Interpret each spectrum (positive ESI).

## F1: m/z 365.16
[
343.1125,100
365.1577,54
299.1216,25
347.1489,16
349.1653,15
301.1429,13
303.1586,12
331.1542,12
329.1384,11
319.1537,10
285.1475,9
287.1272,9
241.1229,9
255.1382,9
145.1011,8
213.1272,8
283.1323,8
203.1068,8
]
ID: By mass alone: 145.1011 C11H13+. Formula: undetermined. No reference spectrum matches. It comes off at 346 s.

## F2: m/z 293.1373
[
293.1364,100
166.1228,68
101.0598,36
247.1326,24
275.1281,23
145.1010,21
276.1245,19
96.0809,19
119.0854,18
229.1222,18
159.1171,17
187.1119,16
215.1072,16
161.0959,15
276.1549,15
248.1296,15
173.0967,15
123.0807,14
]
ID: By mass alone: 159.1171 C12H15+, 119.0854 C9H11+, 96.0809 C6H10N+. Formula: undetermined. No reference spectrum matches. It comes off at 349 s.

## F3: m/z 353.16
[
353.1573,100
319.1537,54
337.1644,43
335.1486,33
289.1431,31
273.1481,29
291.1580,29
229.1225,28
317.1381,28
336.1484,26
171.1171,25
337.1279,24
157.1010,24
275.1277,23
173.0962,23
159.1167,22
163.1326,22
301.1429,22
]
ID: Probably not a sample metabolite as such: calcium adduct ion, CaC12H29N2O7+. Estimated probability 0.67. It comes off at 341 s.

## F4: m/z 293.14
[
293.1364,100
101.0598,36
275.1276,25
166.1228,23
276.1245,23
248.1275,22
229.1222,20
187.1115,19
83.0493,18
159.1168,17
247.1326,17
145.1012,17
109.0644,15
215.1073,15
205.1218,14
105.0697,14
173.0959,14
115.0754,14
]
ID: By mass alone: 159.1168 C12H15+, 145.1012 C11H13+. Formula: undetermined. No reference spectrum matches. It comes off at 343 s.

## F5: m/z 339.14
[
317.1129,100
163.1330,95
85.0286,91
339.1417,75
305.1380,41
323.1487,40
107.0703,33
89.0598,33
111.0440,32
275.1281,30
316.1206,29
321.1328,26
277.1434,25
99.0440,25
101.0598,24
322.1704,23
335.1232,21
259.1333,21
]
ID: Reads as metal adduct ion. Estimated probability 0.54. It comes off at 341 s.

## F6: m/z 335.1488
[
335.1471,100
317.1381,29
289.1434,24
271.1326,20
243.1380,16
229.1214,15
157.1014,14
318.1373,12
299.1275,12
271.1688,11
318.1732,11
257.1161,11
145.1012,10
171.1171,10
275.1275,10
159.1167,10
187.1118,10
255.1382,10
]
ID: By mass alone: 171.1171 C13H15+, 157.1014 C12H13+, 145.1012 C11H13+. Formula: undetermined. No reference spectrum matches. It comes off at 347 s.

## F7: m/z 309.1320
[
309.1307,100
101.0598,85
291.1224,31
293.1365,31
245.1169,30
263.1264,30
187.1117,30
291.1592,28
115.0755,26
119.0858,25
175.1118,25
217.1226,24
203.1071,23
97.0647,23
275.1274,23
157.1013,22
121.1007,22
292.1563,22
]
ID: By mass alone: 157.1013 C12H13+, 119.0858 C9H11+. Formula: undetermined. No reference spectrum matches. It comes off at 348 s.

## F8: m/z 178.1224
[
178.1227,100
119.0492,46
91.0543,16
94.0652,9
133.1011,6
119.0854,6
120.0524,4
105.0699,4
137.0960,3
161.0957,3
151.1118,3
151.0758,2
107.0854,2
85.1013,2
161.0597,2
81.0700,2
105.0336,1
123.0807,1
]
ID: By mass alone: 105.0699 C8H9+, 94.0652 C6H8N+, 91.0543 C7H7+. Formula: undetermined. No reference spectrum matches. It comes off at 352 s.

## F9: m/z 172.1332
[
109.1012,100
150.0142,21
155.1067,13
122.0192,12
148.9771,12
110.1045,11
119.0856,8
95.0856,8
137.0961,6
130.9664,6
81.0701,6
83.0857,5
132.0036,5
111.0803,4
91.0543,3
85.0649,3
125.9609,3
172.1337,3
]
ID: By mass alone: 109.1012 C8H13+, 95.0856 C7H11+, 83.0857 C6H11+, 81.0701 C6H9+. Formula: undetermined. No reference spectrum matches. It comes off at 342 s.

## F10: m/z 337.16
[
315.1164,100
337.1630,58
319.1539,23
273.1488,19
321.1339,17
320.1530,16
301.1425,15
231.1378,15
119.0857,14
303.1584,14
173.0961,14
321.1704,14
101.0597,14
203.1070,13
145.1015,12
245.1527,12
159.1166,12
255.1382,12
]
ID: Probably not a sample metabolite as such: calcium adduct ion, CaC13H31NO4S+. Estimated probability 0.65. It comes off at 346 s.

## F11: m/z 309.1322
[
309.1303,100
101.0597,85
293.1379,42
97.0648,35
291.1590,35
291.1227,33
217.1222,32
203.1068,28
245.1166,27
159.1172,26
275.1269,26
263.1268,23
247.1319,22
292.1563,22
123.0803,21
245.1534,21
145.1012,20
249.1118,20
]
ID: By mass alone: 159.1172 C12H15+, 145.1012 C11H13+. Formula: undetermined. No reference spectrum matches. It comes off at 356 s.

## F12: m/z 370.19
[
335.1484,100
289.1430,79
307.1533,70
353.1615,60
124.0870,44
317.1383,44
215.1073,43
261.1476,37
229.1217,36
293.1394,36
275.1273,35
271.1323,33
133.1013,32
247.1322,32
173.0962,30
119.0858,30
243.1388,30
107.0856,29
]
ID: Probably not a sample metabolite as such: calcium adduct ion, CaC17H32NO5+. Estimated probability 0.62. It comes off at 354 s.

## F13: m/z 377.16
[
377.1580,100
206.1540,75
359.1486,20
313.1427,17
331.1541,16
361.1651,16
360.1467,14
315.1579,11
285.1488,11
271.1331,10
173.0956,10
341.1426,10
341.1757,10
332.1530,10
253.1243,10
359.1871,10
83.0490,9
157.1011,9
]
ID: Formula: undetermined. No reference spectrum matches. It comes off at 347 s.

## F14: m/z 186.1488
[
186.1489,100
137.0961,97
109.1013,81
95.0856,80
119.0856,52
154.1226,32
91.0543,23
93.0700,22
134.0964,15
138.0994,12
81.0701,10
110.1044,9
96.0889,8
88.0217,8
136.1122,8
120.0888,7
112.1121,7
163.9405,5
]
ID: By mass alone: 112.1121 C7H14N+, 109.1013 C8H13+, 95.0856 C7H11+, 81.0701 C6H9+. Formula: undetermined. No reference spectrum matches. It comes off at 344 s.

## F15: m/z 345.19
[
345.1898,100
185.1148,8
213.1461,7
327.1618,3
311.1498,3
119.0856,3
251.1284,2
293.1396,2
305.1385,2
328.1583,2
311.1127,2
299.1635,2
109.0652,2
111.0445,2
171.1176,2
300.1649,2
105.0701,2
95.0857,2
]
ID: By mass alone: 171.1176 C13H15+, 119.0856 C9H11+, 105.0701 C8H9+, 95.0857 C7H11+. Formula: undetermined. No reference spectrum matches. It comes off at 349 s.

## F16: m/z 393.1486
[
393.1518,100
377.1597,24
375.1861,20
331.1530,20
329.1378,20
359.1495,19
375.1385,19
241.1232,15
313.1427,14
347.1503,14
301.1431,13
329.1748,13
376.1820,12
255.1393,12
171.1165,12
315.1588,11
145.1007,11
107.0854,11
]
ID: Reads as metal adduct ion. Estimated probability 0.66. It comes off at 347 s.

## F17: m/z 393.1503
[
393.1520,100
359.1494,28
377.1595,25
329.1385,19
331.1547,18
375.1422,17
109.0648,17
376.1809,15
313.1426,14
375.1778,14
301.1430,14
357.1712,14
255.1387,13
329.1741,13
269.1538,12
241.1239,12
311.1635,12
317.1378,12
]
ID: Reads as metal adduct ion. Estimated probability 0.66. It comes off at 355 s.

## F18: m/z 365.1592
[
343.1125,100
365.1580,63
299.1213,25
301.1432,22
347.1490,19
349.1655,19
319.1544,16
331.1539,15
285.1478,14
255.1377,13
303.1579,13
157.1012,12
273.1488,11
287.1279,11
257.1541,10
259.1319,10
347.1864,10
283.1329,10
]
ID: By mass alone: 157.1012 C12H13+. Formula: undetermined. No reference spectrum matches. It comes off at 351 s.

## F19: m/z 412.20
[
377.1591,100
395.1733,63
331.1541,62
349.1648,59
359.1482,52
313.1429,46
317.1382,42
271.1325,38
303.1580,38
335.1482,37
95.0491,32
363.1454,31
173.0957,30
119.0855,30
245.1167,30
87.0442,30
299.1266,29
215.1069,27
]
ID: By mass alone: 119.0855 C9H11+, 87.0442 C4H7O2+. Formula: undetermined. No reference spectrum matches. It comes off at 359 s.

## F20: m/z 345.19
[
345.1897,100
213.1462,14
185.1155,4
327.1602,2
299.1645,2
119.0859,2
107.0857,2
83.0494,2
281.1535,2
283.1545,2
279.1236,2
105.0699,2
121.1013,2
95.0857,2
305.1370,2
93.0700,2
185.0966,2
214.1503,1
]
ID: By mass alone: 121.1013 C9H13+, 119.0859 C9H11+, 107.0857 C8H11+, 105.0699 C8H9+, 95.0857 C7H11+, 93.0700 C7H9+. Formula: undetermined. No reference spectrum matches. It comes off at 357 s.

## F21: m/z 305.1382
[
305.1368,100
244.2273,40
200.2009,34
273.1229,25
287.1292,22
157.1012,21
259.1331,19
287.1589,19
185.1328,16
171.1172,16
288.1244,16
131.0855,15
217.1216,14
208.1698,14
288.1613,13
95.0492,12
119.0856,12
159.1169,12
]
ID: By mass alone: 171.1172 C13H15+, 159.1169 C12H15+, 157.1012 C12H13+, 131.0855 C10H11+, 119.0856 C9H11+. Formula: undetermined. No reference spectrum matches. It comes off at 351 s.

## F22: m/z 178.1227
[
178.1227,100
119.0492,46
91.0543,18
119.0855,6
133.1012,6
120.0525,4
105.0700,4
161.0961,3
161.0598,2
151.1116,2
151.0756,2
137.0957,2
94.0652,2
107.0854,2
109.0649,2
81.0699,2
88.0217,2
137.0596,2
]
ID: By mass alone: 133.1012 C10H13+, 119.0855 C9H11+, 105.0700 C8H9+, 91.0543 C7H7+. Formula: undetermined. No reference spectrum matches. It comes off at 344 s.

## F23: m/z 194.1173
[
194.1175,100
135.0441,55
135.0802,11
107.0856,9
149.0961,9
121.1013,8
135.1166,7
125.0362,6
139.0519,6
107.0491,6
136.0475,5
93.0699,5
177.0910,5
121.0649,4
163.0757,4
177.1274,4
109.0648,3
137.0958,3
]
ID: By mass alone: 121.1013 C9H13+, 107.0856 C8H11+, 93.0699 C7H9+. Formula: undetermined. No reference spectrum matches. It comes off at 359 s.

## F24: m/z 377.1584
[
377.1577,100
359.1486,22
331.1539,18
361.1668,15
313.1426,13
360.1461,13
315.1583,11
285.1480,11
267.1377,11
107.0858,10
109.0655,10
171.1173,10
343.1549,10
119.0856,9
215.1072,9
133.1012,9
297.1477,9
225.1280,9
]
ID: Reads as metal adduct ion. Estimated probability 0.53. It comes off at 353 s.

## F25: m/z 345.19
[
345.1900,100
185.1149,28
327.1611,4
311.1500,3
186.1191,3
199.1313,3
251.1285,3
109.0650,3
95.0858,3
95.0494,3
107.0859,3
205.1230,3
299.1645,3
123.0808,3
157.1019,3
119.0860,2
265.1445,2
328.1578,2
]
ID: By mass alone: 157.1019 C12H13+, 119.0860 C9H11+, 107.0859 C8H11+, 95.0858 C7H11+. Formula: undetermined. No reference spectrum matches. It comes off at 342 s.

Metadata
Source given for the study: environmental samples
Acquired on: Q Exactive
Preparation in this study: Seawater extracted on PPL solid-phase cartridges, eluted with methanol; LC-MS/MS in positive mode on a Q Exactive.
Sample: method: positive mode; extract: PPL solid-phase extraction; material: seawater dissolved organic matter
Title: Marine DOM Hawaii K-Bay Survey
